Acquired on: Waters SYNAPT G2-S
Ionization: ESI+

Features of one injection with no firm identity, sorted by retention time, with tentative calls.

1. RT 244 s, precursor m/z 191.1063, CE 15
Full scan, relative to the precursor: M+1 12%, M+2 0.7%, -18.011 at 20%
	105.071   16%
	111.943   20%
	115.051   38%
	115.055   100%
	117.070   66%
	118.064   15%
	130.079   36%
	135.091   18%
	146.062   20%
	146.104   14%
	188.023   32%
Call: Likely formula C12H14O2 ([M+H]+, ion C12H15O2+).
Candidates for C12H14O2 [M+H]+, with the chance of each: [(E)-3-phenylprop-2-enyl] propanoate, CCC(=O)OCC=Cc1ccccc1 0.32; 3,7-Dimethyl-5-indanecarboxylic acid, Cc1cc(C(=O)O)cc2c1CCC2C 0.04; something else 0.64
Peak assignments: 105.071 = C8H9+ (C4H6O2 lost); 115.055 = C9H7+ (C3H8O2 lost); 117.070 = C9H9+ (C3H6O2 lost)

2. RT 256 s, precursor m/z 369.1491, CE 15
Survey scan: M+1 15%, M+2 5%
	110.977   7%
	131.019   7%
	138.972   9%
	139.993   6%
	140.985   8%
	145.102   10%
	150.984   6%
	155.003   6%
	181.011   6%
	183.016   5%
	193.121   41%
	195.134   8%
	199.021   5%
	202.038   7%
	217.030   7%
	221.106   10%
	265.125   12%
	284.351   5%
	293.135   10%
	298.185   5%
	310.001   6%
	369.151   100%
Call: Ion formula probably C16H26NaO8+. A better scan would help confirm this.

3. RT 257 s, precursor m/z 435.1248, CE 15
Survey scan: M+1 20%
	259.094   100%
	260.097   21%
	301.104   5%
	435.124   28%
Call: Likely formula C19H24O10 ([M+Na]+, ion C19H24NaO10+). A better scan would help confirm this.
Peak assignments: 259.094 = C13H16NaO4+; 301.104 = C15H18NaO5+; 435.124 = C19H24NaO10+ precursor

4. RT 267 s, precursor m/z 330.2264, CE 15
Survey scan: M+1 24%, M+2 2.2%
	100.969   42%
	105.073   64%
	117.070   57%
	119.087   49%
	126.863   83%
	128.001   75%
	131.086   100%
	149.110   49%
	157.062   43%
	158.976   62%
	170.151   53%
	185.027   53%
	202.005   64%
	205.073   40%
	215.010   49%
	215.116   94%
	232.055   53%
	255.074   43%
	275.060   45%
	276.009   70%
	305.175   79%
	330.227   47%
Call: Ion formula C17H32NO5+; adduct and structure open. A better scan would help confirm this. Much of the strong signal is not assigned to this ion.

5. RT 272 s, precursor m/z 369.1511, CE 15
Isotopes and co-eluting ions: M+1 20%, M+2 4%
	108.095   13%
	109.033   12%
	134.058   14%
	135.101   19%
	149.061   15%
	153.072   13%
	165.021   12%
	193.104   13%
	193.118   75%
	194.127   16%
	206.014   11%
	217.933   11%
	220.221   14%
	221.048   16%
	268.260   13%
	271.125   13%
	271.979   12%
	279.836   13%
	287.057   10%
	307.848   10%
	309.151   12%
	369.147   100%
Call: Losses from the precursor: C6H8O6 to 193.118. By mass alone: 135.101 C6H15O3+. Formula: undetermined. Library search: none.

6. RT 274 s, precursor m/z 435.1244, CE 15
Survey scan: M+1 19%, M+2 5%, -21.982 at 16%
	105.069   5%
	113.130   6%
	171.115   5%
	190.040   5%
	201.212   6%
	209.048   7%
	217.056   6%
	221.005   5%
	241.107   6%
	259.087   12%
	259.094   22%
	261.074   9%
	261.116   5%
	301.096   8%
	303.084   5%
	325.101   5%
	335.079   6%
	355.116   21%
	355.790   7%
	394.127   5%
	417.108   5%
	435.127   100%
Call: Ion formula probably C19H24NaO10+. A better scan would help confirm this.

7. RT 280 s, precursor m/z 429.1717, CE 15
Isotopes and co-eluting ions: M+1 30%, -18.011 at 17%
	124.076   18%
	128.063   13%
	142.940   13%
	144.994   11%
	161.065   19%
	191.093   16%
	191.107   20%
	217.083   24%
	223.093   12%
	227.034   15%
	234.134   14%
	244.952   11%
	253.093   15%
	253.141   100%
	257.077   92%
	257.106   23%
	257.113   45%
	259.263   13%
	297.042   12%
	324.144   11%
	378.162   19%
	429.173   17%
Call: Ion formula C18H30NaO10+; adduct and structure open. A better scan would help confirm this.

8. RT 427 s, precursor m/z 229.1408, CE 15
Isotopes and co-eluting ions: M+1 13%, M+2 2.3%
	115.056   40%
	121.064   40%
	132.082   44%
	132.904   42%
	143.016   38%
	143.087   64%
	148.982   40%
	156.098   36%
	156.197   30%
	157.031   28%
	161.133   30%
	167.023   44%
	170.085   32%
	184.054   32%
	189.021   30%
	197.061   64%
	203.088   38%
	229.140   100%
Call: Ion formula probably C10H22NaO4+. May be an in-source fragment. Much of the strong signal is not assigned to this ion.

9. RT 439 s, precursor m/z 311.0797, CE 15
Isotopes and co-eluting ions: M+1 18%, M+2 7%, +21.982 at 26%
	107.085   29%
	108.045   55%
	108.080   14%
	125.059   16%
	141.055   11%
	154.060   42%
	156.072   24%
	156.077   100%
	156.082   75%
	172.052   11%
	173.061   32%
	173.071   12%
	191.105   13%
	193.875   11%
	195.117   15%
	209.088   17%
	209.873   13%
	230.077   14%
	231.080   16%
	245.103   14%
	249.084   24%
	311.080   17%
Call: Tentatively Sulfadimethoxine, COc1cc(NS(=O)(=O)c2ccc(N)cc2)nc(OC)n1 (C12H14N4O4S, [M+H]+). Likely class: Benzene and substituted derivatives. A better scan would help confirm this.
Candidates for C12H14N4O4S [M+H]+, with the chance of each: Sulfadimethoxine, COc1cc(NS(=O)(=O)c2ccc(N)cc2)nc(OC)n1 0.52; Sulfadoxine, COc1ncnc(NS(=O)(=O)c2ccc(N)cc2)c1OC 0.12; sulphamoprine, COc1cc(OC)nc(NS(=O)(=O)c2ccc(N)cc2)n1 0.08; something else 0.28
Peak assignments: 107.085 = C8H11+; 108.045 = C6H6NO+; 108.080 = C7H10N+; 125.059 = C7H9O2+; 141.055 = C7H9O3+; 156.077 = C6H10N3O2+; 156.082 = C11H10N+; 172.052 = C9H6N3O+; 173.071 = C10H9N2O+; 245.103 = C12H13N4O2+ (H2O2S lost); 311.080 = C12H15N4O4S+ precursor

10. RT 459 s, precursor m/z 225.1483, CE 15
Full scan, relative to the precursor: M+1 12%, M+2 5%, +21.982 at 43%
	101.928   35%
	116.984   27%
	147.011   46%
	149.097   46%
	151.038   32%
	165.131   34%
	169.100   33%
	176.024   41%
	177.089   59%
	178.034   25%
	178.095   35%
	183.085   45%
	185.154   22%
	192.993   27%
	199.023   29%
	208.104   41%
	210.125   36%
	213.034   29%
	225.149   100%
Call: Ion formula probably C13H21O3+. Much of the strong signal is not assigned to this ion.

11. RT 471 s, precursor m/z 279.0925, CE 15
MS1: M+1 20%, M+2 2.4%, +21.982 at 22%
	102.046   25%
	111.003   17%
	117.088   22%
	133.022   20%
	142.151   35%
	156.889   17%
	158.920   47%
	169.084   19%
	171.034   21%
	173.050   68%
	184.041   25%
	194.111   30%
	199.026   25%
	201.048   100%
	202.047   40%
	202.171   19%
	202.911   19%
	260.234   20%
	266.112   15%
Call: Tentatively Triphenylphosphine oxide, O=P(c1ccccc1)(c1ccccc1)c1ccccc1 (C18H15OP, [M+H]+). Much of the strong signal is not assigned to this ion.

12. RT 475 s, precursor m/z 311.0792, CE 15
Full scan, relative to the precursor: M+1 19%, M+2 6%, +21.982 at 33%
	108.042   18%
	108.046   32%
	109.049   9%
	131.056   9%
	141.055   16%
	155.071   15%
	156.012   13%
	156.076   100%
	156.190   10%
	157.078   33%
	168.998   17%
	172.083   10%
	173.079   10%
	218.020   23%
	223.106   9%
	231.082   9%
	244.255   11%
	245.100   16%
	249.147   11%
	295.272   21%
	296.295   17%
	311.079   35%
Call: [M+H]+ of C12H14N4O4S, probably Sulfadimethoxine, COc1cc(NS(=O)(=O)c2ccc(N)cc2)nc(OC)n1. Likely class: Benzene and substituted derivatives.
Candidates for C12H14N4O4S [M+H]+, with the chance of each: Sulfadimethoxine, COc1cc(NS(=O)(=O)c2ccc(N)cc2)nc(OC)n1 0.85; sulphamoprine, COc1cc(OC)nc(NS(=O)(=O)c2ccc(N)cc2)n1 0.06; Sulfadoxine, COc1ncnc(NS(=O)(=O)c2ccc(N)cc2)c1OC 0.05; something else 0.04
Peak assignments: 141.055 = C7H9O3+; 155.071 = C8H11O3+; 156.012 = C6H6NO2S+ from *S(=O)(=O)c1ccc(N)cc1; 156.076 = C6H10N3O2+ from *Nc1cc(OC)nc(OC)n1; 223.106 = C11H15N2O3+ (CN2OS lost); 311.079 = C12H15N4O4S+ precursor

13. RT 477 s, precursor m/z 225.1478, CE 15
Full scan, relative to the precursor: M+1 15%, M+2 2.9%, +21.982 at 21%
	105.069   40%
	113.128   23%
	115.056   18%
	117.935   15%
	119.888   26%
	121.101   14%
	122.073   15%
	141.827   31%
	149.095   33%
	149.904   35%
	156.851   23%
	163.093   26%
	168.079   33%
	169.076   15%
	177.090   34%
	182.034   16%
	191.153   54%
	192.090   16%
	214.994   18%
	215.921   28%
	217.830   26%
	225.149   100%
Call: Ion formula probably C13H21O3+. A better scan would help confirm this. Much of the strong signal is not assigned to this ion.

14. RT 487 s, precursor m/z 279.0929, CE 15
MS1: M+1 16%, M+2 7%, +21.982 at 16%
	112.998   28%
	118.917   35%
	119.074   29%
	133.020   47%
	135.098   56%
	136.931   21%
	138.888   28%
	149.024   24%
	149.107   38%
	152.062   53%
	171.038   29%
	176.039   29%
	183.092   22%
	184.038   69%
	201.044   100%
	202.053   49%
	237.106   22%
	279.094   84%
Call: Ion formula probably C18H16OP+. Much of the strong signal is not assigned to this ion.

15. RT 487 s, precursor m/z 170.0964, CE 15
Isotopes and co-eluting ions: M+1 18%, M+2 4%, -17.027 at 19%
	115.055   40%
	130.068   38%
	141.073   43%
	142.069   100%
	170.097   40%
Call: Ion formula C12H12N+; adduct and structure open. Much of the strong signal is not assigned to this ion.

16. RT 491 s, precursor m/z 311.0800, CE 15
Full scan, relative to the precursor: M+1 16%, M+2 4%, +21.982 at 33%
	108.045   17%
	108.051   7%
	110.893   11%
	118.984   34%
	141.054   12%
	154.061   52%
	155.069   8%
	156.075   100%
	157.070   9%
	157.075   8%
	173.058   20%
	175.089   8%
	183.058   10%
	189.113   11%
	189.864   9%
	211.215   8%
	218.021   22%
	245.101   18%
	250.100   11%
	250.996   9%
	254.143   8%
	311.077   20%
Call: Ion formula C12H15N4O4S+; adduct and structure open.

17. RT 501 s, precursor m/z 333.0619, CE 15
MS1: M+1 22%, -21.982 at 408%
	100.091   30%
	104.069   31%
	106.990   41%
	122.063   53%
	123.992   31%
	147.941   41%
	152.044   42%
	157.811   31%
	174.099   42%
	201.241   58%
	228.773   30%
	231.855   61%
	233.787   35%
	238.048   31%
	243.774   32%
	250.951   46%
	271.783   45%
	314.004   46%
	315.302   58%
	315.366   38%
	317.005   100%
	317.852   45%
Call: Ion formula C12H14N4NaO4S+; adduct and structure open. This ion alone may not settle the call. Much of the strong signal is not assigned to this ion.

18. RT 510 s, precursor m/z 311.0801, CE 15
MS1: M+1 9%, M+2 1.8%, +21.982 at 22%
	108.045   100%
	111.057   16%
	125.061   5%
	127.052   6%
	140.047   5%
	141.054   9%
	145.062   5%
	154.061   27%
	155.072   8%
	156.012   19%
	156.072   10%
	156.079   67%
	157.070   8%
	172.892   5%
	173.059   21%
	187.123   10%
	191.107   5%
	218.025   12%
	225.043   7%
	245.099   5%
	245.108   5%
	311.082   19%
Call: [M+H]+ of C12H14N4O4S, probably Sulfadimethoxine, COc1cc(NS(=O)(=O)c2ccc(N)cc2)nc(OC)n1. Likely class: Benzene and substituted derivatives.
Candidates for C12H14N4O4S [M+H]+, with the chance of each: Sulfadimethoxine, COc1cc(NS(=O)(=O)c2ccc(N)cc2)nc(OC)n1 0.75; Sulfadoxine, COc1ncnc(NS(=O)(=O)c2ccc(N)cc2)c1OC 0.08; sulphamoprine, COc1cc(OC)nc(NS(=O)(=O)c2ccc(N)cc2)n1 0.07; something else 0.10
Peak assignments: 108.045 = C6H6NO+; 127.052 = C5H7N2O2+; 145.062 = C5H9N2O3+; 154.061 = C6H8N3O2+ from *Nc1cc(OC)nc(OC)n1; 155.072 = C8H11O3+; 156.012 = C6H6NO2S+ from *S(=O)(=O)c1ccc(N)cc1; 218.025 = C6H8N3O4S+ from *S(=O)(=O)Nc1cc(OC)nc(OC)n1; 225.043 = C8H9N4O2S+ (C4H6O2 lost); 311.082 = C12H15N4O4S+ precursor

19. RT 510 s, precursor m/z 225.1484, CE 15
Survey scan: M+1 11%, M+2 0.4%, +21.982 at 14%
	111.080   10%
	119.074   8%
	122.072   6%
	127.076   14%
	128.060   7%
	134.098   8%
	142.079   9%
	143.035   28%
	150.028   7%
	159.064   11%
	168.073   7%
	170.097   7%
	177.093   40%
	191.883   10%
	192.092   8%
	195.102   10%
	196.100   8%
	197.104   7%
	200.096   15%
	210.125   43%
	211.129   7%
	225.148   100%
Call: Ion formula probably C13H21O3+. This spectrum alone may not be enough to confirm it.
Peak assignments: 111.080 = C7H11O+; 127.076 = C7H11O2+ (C6H10O lost); 177.093 = C11H13O2+ (C2H8O lost); 195.102 = C11H15O3+ (C2H6 lost); 225.148 = C13H21O3+ precursor

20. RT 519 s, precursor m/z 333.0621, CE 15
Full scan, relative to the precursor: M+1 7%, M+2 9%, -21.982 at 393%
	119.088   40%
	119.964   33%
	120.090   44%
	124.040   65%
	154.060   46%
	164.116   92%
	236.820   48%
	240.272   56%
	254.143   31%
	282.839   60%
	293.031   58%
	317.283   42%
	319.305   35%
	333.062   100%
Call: Ion formula C12H14N4NaO4S+; adduct and structure open. This ion alone may not settle the call. Much of the strong signal is not assigned to this ion.

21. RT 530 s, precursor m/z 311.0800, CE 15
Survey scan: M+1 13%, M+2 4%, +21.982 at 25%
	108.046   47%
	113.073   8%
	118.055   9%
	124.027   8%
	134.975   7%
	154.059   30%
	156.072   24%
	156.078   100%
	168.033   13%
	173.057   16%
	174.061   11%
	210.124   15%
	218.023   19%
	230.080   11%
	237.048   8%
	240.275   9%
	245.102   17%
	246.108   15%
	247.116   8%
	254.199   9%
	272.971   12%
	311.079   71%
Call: Tentatively Sulfadimethoxine, COc1cc(NS(=O)(=O)c2ccc(N)cc2)nc(OC)n1 (C12H14N4O4S, [M+H]+). Likely class: Benzene and substituted derivatives.
Candidates for C12H14N4O4S [M+H]+, with the chance of each: Sulfadimethoxine, COc1cc(NS(=O)(=O)c2ccc(N)cc2)nc(OC)n1 0.61; Sulfadoxine, COc1ncnc(NS(=O)(=O)c2ccc(N)cc2)c1OC 0.12; sulphamoprine, COc1cc(OC)nc(NS(=O)(=O)c2ccc(N)cc2)n1 0.07; something else 0.20
Peak assignments: 108.046 = C6H6NO+; 134.975 = C3H3O4S+; 156.078 = C6H10N3O2+; 168.033 = C4H10NO4S+; 173.057 = C6H9N2O4+; 218.023 = C6H8N3O4S+ (C6H7N lost); 245.102 = C12H13N4O2+ (H2O2S lost); 311.079 = C12H15N4O4S+ precursor

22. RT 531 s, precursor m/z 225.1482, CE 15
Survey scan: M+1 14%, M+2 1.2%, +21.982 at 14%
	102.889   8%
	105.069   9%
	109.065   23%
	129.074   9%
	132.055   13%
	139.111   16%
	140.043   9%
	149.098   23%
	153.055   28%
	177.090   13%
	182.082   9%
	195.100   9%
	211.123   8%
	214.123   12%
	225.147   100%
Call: Ion formula probably C13H21O3+.
